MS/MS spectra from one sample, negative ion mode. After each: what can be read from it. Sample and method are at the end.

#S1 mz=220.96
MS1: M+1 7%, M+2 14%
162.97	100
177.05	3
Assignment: Best ion formula, uncertain: C8H5Cl2O3-. What was isolated is the M+2 isotope of that ion. Observed at 33.2 min. Energy setting: 35.

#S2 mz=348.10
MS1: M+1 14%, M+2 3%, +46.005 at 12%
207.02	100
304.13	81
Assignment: Tentatively Ampicillin, CC1(C)SC2C(NC(=O)C(N)c3ccccc3)C(=O)N2C1C(=O)O or a related isomer (C16H19N3O4S, [M-H]-). A better scan would help confirm this. Observed at 33.3 min. Energy setting: 35.
Ranked candidates for C16H19N3O4S [M-H]-: Ampicillin, CC1(C)SC2C(NC(=O)C(N)c3ccccc3)C(=O)N2C1C(=O)O (0.56); CC1(C)SC2CN(NC(=O)Cc3ccccc3)C(=O)N2C1C(=O)O (0.06); Penicillin T, CC1(C)SC2C(NC(=O)Cc3ccc(N)cc3)C(=O)N2C1C(=O)O (0.06); cephradine, CC1=C(C(=O)O)N2C(=O)C(NC(=O)C(N)C3=CCC=CC3)C2SC1 (0.04); none of these (0.28)

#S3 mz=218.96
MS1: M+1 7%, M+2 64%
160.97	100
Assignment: Ion formula C8H5Cl2O3-; adduct and structure open. A better scan would help confirm this. Observed at 33.3 min. Energy setting: 35.

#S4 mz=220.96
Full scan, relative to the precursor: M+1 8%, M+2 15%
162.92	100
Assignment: Best ion formula, uncertain: C8H5Cl2O3-. What was isolated is the M+2 isotope of that ion. Observed at 33.3 min. Energy setting: 35.

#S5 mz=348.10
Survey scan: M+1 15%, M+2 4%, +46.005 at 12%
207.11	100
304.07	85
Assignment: Tentatively Ampicillin, CC1(C)SC2C(NC(=O)C(N)c3ccccc3)C(=O)N2C1C(=O)O or a related isomer (C16H19N3O4S, [M-H]-). A better scan would help confirm this. Observed at 33.3 min. Energy setting: 35.
Ranked candidates for C16H19N3O4S [M-H]-: Ampicillin, CC1(C)SC2C(NC(=O)C(N)c3ccccc3)C(=O)N2C1C(=O)O (0.56); CC1(C)SC2CN(NC(=O)Cc3ccccc3)C(=O)N2C1C(=O)O (0.06); Penicillin T, CC1(C)SC2C(NC(=O)Cc3ccc(N)cc3)C(=O)N2C1C(=O)O (0.06); cephradine, CC1=C(C(=O)O)N2C(=O)C(NC(=O)C(N)C3=CCC=CC3)C2SC1 (0.04); none of these (0.28)

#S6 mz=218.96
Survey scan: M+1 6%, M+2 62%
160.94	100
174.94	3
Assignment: Ion formula C8H5Cl2O3-; adduct and structure open. A better scan would help confirm this. Observed at 33.3 min. Energy setting: 35.

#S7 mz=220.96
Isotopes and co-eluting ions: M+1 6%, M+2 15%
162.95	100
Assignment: Ion formula C8H5Cl2O3-; adduct and structure open. What was isolated is the M+2 isotope of that ion. Observed at 33.3 min. Energy setting: 35.

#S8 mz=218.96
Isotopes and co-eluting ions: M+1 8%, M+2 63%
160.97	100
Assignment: Ion formula C8H5Cl2O3-; adduct and structure open. A better scan would help confirm this. Observed at 33.3 min. Energy setting: 35.

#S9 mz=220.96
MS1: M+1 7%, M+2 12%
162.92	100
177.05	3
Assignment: Best ion formula, uncertain: C8H5Cl2O3-. What was isolated is the M+2 isotope of that ion. Observed at 33.3 min. Energy setting: 35.

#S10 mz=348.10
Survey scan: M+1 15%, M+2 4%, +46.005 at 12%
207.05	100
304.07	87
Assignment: Tentatively Ampicillin, CC1(C)SC2C(NC(=O)C(N)c3ccccc3)C(=O)N2C1C(=O)O or a related isomer (C16H19N3O4S, [M-H]-). A better scan would help confirm this. Observed at 33.3 min. Energy setting: 35.
Ranked candidates for C16H19N3O4S [M-H]-: Ampicillin, CC1(C)SC2C(NC(=O)C(N)c3ccccc3)C(=O)N2C1C(=O)O (0.56); CC1(C)SC2CN(NC(=O)Cc3ccccc3)C(=O)N2C1C(=O)O (0.06); Penicillin T, CC1(C)SC2C(NC(=O)Cc3ccc(N)cc3)C(=O)N2C1C(=O)O (0.06); cephradine, CC1=C(C(=O)O)N2C(=O)C(NC(=O)C(N)C3=CCC=CC3)C2SC1 (0.04); none of these (0.28)

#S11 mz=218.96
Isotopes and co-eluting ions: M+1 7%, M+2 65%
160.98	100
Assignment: Best ion formula, uncertain: C8H5Cl2O3-. Observed at 33.4 min. Energy setting: 35.

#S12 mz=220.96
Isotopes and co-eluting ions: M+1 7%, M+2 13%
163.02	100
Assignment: Best ion formula, uncertain: C8H5Cl2O3-. What was isolated is the M+2 isotope of that ion. Observed at 33.4 min. Energy setting: 35.

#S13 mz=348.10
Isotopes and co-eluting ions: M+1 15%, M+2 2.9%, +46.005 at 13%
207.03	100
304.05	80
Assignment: Tentatively Ampicillin, CC1(C)SC2C(NC(=O)C(N)c3ccccc3)C(=O)N2C1C(=O)O or a related isomer (C16H19N3O4S, [M-H]-). A better scan would help confirm this. Observed at 33.4 min. Energy setting: 35.
Ranked candidates for C16H19N3O4S [M-H]-: Ampicillin, CC1(C)SC2C(NC(=O)C(N)c3ccccc3)C(=O)N2C1C(=O)O (0.56); CC1(C)SC2CN(NC(=O)Cc3ccccc3)C(=O)N2C1C(=O)O (0.06); Penicillin T, CC1(C)SC2C(NC(=O)Cc3ccc(N)cc3)C(=O)N2C1C(=O)O (0.06); cephradine, CC1=C(C(=O)O)N2C(=O)C(NC(=O)C(N)C3=CCC=CC3)C2SC1 (0.04); none of these (0.28)

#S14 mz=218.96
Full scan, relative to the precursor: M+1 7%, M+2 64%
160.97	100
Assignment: Best ion formula, uncertain: C8H5Cl2O3-. Observed at 33.4 min. Energy setting: 35.

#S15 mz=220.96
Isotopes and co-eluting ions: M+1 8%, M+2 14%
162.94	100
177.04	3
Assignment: Best ion formula, uncertain: C8H5Cl2O3-. What was isolated is the M+2 isotope of that ion. Observed at 33.4 min. Energy setting: 35.

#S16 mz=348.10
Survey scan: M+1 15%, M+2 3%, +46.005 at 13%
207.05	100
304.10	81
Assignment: Tentatively Ampicillin, CC1(C)SC2C(NC(=O)C(N)c3ccccc3)C(=O)N2C1C(=O)O or a related isomer (C16H19N3O4S, [M-H]-). A better scan would help confirm this. Observed at 33.4 min. Energy setting: 35.
Ranked candidates for C16H19N3O4S [M-H]-: Ampicillin, CC1(C)SC2C(NC(=O)C(N)c3ccccc3)C(=O)N2C1C(=O)O (0.56); CC1(C)SC2CN(NC(=O)Cc3ccccc3)C(=O)N2C1C(=O)O (0.06); Penicillin T, CC1(C)SC2C(NC(=O)Cc3ccc(N)cc3)C(=O)N2C1C(=O)O (0.06); cephradine, CC1=C(C(=O)O)N2C(=O)C(NC(=O)C(N)C3=CCC=CC3)C2SC1 (0.04); none of these (0.28)

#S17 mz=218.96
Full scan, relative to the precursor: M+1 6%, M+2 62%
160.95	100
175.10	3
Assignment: Ion formula C8H5Cl2O3-; adduct and structure open. Observed at 33.4 min. Energy setting: 35.

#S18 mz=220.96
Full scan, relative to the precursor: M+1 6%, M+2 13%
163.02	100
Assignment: Ion formula C8H5Cl2O3-; adduct and structure open. What was isolated is the M+2 isotope of that ion. Observed at 33.4 min. Energy setting: 35.

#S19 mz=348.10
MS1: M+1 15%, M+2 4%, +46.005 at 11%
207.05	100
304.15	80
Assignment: Tentatively Ampicillin, CC1(C)SC2C(NC(=O)C(N)c3ccccc3)C(=O)N2C1C(=O)O or a related isomer (C16H19N3O4S, [M-H]-). A better scan would help confirm this. Observed at 33.4 min. Energy setting: 35.
Ranked candidates for C16H19N3O4S [M-H]-: Ampicillin, CC1(C)SC2C(NC(=O)C(N)c3ccccc3)C(=O)N2C1C(=O)O (0.56); CC1(C)SC2CN(NC(=O)Cc3ccccc3)C(=O)N2C1C(=O)O (0.06); Penicillin T, CC1(C)SC2C(NC(=O)Cc3ccc(N)cc3)C(=O)N2C1C(=O)O (0.06); cephradine, CC1=C(C(=O)O)N2C(=O)C(NC(=O)C(N)C3=CCC=CC3)C2SC1 (0.04); none of these (0.28)

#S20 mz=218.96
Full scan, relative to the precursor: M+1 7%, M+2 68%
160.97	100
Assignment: Best ion formula, uncertain: C8H5Cl2O3-. Observed at 33.4 min. Energy setting: 35.

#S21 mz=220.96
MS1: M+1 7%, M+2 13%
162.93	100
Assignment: Ion formula C8H5Cl2O3-; adduct and structure open. What was isolated is the M+2 isotope of that ion. Observed at 33.4 min. Energy setting: 35.

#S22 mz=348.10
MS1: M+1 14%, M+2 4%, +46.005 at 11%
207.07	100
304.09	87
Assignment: Best ion formula, uncertain: C16H18N3O4S-. A better scan would help confirm this. Observed at 33.5 min. Energy setting: 35.

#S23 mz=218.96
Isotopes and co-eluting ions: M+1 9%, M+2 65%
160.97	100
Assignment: Best ion formula, uncertain: C8H5Cl2O3-. Observed at 33.5 min. Energy setting: 35.

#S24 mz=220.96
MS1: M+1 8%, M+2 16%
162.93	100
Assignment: [M-H]- of C8H6Cl2O3; best candidate, uncertain: 2,4-Dichlorophenoxyacetic acid, O=C(O)COc1ccc(Cl)cc1Cl. Likely class: Benzene and substituted derivatives. What was isolated is the M+2 isotope of that ion. Observed at 33.5 min. Energy setting: 35.

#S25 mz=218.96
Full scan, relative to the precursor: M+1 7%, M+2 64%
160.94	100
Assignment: Best ion formula, uncertain: C8H5Cl2O3-. Observed at 33.5 min. Energy setting: 35.

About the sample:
Listed for the study as a whole: Jatropha curcas, blank sample
Instrument: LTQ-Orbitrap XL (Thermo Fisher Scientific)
Sample metadata: tissue: fruit; organism: Jatropha curcas; isolate: KDRI2022_SE15_JC0001; dev stage: stage 1 (female flower-buds)
Project: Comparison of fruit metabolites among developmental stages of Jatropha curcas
